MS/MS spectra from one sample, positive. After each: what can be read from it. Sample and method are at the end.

{"spectrumId": "F1", "pepmass": 575.5012, "chargeState": "1+", "energy": 25, "mass_to_charge": [575.5034,95.0858,81.0703,109.1011,123.1169,85.1015,239.2360,83.0860,93.0702,263.2370,137.1316,138.9179,119.0426,110.1485], "i": [999,267,185,131,111,100,93,76,66,63,53,52,51,49], "ann": ["C37H67O4+ (precursor)","C7H11+","C6H9+","C8H13+","C9H15+","C6H13+","","C6H11+","C7H9+","C18H31O+","","","",""]}
Best ion formula, uncertain: C37H67O4+. This spectrum alone may not be enough to confirm it. (p = 0.66). tR 1309 s.

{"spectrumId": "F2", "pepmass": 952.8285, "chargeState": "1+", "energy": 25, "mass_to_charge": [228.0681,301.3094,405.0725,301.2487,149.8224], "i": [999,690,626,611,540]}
Best ion formula, uncertain: C61H110NO6+. This scan alone may not settle the call. tR 1314 s.

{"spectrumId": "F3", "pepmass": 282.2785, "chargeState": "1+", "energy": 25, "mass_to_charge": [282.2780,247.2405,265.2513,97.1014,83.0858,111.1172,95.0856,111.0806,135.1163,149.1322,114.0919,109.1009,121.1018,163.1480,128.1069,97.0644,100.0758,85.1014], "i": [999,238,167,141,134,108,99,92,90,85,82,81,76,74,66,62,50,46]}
Fragments with one fitting formula: 114.0919 C6H12NO+, 111.1172 C8H15+, 111.0806 C7H11O+, 109.1009 C8H13+, 100.0758 C5H10NO+, 97.1014 C7H13+, 95.0856 C7H11+, 85.1014 C6H13+, 83.0858 C6H11+. Formula: undetermined. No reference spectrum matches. tR 1315 s.

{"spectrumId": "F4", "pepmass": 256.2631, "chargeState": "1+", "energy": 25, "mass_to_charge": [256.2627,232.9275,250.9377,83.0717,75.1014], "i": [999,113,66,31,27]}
Best ion formula, uncertain: C16H34NO+. tR 1312 s.

{"spectrumId": "F5", "pepmass": 460.2685, "chargeState": "1+", "energy": 25, "mass_to_charge": [119.0855,135.0800,415.2103,133.0864,231.0913,78.0875,235.9685], "i": [999,216,92,91,68,63,58], "ann": ["C9H11+","C9H11O+","","","","",""]}
Best ion formula, uncertain: C26H38NO6+. This scan alone may not settle the call. (p = 0.85). tR 1316 s.

{"spectrumId": "F6", "pepmass": 926.8143, "chargeState": "1+", "energy": 25, "mass_to_charge": [629.5475,301.2216,599.5035,627.5264,81.0702,601.5191,119.0857,95.0857,265.7904,99.0808], "i": [999,906,603,499,497,485,366,357,276,256], "ann": ["","","C39H67O4+","C40H69NO4+•","C6H9+","C39H69O4+","C9H11+","C7H11+","","C6H11O+"]}
Ion formula C59H108NO6+; adduct and structure open. Class: Glycerolipids. (p = 0.97). tR 1308 s.

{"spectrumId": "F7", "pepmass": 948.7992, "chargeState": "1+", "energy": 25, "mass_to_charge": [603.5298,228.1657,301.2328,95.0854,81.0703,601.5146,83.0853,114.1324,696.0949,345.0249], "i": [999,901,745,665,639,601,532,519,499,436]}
Best ion formula, uncertain: C59H107NNaO6+. Another ion of the same compound would help confirm this. tR 1311 s.

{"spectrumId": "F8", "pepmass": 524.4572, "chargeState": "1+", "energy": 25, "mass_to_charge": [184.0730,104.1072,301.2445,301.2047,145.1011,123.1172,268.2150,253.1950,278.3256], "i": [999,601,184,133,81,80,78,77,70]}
Fragments with one fitting formula: 145.1011 C11H13+, 123.1172 C9H15+, 104.1072 C5H14NO+. Formula: undetermined. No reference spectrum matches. tR 1313 s.

{"spectrumId": "F9", "pepmass": 286.2370, "chargeState": "1+", "energy": 25, "mass_to_charge": [251.2003,269.2104,141.1265,223.2048,155.1429,233.1883,205.1948,215.1793,168.0620,81.9976,110.9403,127.1102], "i": [999,718,277,265,208,201,139,135,121,117,114,109], "ann": ["C16H27O2+ (H2O + NH3 lost)","C16H29O3+ (NH3 lost)","","","C10H19O+ (C6H13NO2 lost)","","C15H25+ (CH7NO3 lost)","C16H23+ (H9NO3 lost)","","","",""]}
Ion C16H32NO3+, likely [M+NH4]+ of C16H28O3; structure open. (p = 0.84). tR 1317 s.

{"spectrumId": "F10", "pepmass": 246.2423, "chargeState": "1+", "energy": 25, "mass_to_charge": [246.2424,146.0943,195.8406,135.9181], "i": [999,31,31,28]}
Best ion formula, uncertain: C14H32NO2+. tR 1317 s.

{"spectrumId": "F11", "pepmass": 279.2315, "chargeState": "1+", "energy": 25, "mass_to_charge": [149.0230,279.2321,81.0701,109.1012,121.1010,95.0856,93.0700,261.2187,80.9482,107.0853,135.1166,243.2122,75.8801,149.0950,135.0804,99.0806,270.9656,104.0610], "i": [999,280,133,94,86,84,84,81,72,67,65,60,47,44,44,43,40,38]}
Ion formula C18H31O2+; adduct and structure open. The spectrum may be mixed. tR 1312 s.

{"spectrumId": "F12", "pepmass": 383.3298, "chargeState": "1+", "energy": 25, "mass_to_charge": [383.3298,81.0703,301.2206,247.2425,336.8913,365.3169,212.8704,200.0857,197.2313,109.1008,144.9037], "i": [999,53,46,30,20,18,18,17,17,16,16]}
Best ion formula, uncertain: C27H43O+. This scan alone may not settle the call. tR 1311 s.

{"spectrumId": "F13", "pepmass": 460.2687, "chargeState": "1+", "energy": 25, "mass_to_charge": [119.0855,135.0800,313.2729,415.2100,281.1372,100.9837,144.1690,138.9601,98.0898], "i": [999,194,84,71,54,43,40,40,39], "ann": ["C9H11+","C9H11O+","","","","","","",""]}
Best ion formula, uncertain: C26H38NO6+. This scan alone may not settle the call. (p = 0.85). tR 1309 s.

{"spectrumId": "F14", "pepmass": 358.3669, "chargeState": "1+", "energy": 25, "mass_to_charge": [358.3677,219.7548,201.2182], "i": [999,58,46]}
Best ion formula, uncertain: C22H48NO2+. This scan alone may not settle the call. The spectrum may be mixed. tR 1310 s.

{"spectrumId": "F15", "pepmass": 327.2523, "chargeState": "1+", "energy": 25, "mass_to_charge": [327.2540,95.0858,89.0600,81.0705,271.2253,97.1013,133.0858,98.9846,109.1015,217.1950,123.1172,111.1174,144.8943], "i": [999,517,463,412,411,318,285,250,250,249,219,213,170], "ann": ["C19H35O4+ (precursor)","C7H11+","","C6H9+","","C7H13+","","","C8H13+","C16H25+ (C3H10O4 lost)","C9H15+","C8H15+",""]}
Best ion formula, uncertain: C19H35O4+. (p = 0.81). tR 1312 s.

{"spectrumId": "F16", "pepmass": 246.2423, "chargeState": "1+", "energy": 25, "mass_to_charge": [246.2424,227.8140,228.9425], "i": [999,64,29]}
Ion formula C14H32NO2+; adduct and structure open. This scan alone may not settle the call. tR 1309 s.

{"spectrumId": "F17", "pepmass": 241.1793, "chargeState": "1+", "energy": 25, "mass_to_charge": [102.1280,223.1692,113.0956,127.1120,205.1584,187.1482,81.0702,97.0651,95.0859,121.1009,109.1011,79.0547,233.1408], "i": [999,846,323,310,290,280,260,258,251,248,234,224,184], "ann": ["","C14H23O2+ (H2O lost)","C7H13O+ (C7H12O2 lost)","C8H15O+ (C6H10O2 lost)","C14H21O+ (2 H2O lost)","C14H19+ (3 H2O lost)","C6H9+ (C8H16O3 lost)","C6H9O+ (C8H16O2 lost)","C7H11+ (C7H14O3 lost)","C9H13+ (C5H12O3 lost)","C8H13+ (C6H12O3 lost)","C6H7+ (C8H18O3 lost)",""]}
Ion formula C14H25O3+; adduct and structure open. (p = 0.99) The spectrum may be mixed. tR 1309 s.

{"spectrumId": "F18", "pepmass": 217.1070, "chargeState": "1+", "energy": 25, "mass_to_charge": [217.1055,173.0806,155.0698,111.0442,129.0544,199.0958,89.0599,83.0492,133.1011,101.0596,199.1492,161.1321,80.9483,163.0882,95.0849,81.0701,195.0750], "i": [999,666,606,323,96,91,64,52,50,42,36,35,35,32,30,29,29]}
Fragments with one fitting formula: 111.0442 C6H7O2+, 89.0599 C4H9O2+, 83.0492 C5H7O+. Formula: undetermined. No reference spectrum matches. tR 1312 s.

{"spectrumId": "F19", "pepmass": 879.7409, "chargeState": "1+", "energy": 25, "mass_to_charge": [879.7383,597.4846,623.4995,580.5355,577.5170,578.5196,606.5517,599.4996,601.5196,579.5334,301.2282,95.0860,575.5023,605.5493,83.0860,109.1010,81.0704,265.2517], "i": [999,65,60,59,56,56,47,46,33,32,29,29,26,24,16,14,14,11], "ann": ["C55H100NaO6+ (precursor)","C37H66NaO4+","C39H68NaO4+","","C35H70NaO4+","","","C37H68NaO4+","","","","C7H11+","","","C6H11+","C8H13+","C6H9+","C16H34NaO+"]}
Ion C55H100NaO6+, likely [M+Na]+ of C55H100O6; structure open. Class: Glycerolipids. This scan alone may not settle the call. (p = 0.90). tR 1314 s.

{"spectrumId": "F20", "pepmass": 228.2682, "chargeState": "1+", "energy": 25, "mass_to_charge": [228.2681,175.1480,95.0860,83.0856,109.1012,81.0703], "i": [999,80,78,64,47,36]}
Best ion formula, uncertain: C15H34N+. The spectrum may be mixed. tR 1308 s.

{"spectrumId": "F21", "pepmass": 251.2001, "chargeState": "1+", "energy": 25, "mass_to_charge": [251.2006,233.1892,215.1790,121.1010,95.0858,107.0858,81.0702,93.0703,135.1166,159.1159,109.1009,133.1008,113.0964,98.9845,135.0806,149.0967,85.0651,99.0804], "i": [999,364,318,278,270,227,209,201,173,171,156,136,129,129,125,125,112,111], "ann": ["C16H27O2+ (precursor)","","C16H23+ (2 H2O lost)","C9H13+ (C7H14O2 lost)","C7H11+ (C9H16O2 lost)","C8H11+ (C8H16O2 lost)","C6H9+ (C10H18O2 lost)","C7H9+ (C9H18O2 lost)","C10H15+ (C6H12O2 lost)","","C8H13+ (C8H14O2 lost)","C10H13+ (C6H14O2 lost)","C7H13O+ (C9H14O lost)","","C9H11O+ (C7H16O lost)","C10H13O+ (C6H14O lost)","C5H9O+ (C11H18O lost)","C6H11O+ (C10H16O lost)"]}
Ion formula C16H27O2+; adduct and structure open. (p = 1.00). tR 1315 s.

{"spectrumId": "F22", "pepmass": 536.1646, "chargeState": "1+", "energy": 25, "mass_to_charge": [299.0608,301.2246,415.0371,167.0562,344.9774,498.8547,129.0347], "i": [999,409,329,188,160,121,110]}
Likely siloxane background ion. (p = 0.95). tR 1316 s.

{"spectrumId": "F23", "pepmass": 313.2729, "chargeState": "1+", "energy": 25, "mass_to_charge": [313.2728,271.2258,95.0856,81.0704,85.1014,109.1014,257.2462,97.1013,125.0966,83.0857,222.8166], "i": [999,167,163,147,108,107,92,78,73,67,56], "ann": ["C19H37O3+ (precursor)","","C7H11+","C6H9+","C6H13+","C8H13+","","C7H13+","C8H13O+ (C11H24O2 lost)","C6H11+",""]}
Ion formula C19H37O3+; adduct and structure open. (p = 1.00). tR 1317 s.

{"spectrumId": "F24", "pepmass": 834.5995, "chargeState": "1+", "energy": 25, "mass_to_charge": [184.0730,834.5991,86.0967], "i": [999,61,54], "ann": ["C5H15NO4P+","C48H85NO8P+ (precursor)","C5H12N+"]}
Ion C48H85NO8P+, likely [M+H]+ of C48H84NO8P; structure open. Class: Glycerophospholipids. (p = 0.87). tR 1312 s.

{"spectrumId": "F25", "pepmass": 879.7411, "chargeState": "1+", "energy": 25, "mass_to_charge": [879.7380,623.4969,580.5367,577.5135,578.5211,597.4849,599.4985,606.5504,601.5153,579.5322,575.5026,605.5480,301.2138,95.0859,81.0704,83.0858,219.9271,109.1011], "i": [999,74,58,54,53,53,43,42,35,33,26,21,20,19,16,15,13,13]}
Fragments with one fitting formula: 109.1011 C8H13+, 95.0859 C7H11+, 83.0858 C6H11+, 81.0704 C6H9+. Formula: undetermined. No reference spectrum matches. tR 1307 s.

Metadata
Source: Mus musculus
Instrument: Thermo Q Exactive Plus Orbitrap
Time: 3 h NAC
Material: liver
Method: positive mode, reversed phase C18
Genotype: wild type
Treatment: 24 h fasting then N-acetylcysteine
Run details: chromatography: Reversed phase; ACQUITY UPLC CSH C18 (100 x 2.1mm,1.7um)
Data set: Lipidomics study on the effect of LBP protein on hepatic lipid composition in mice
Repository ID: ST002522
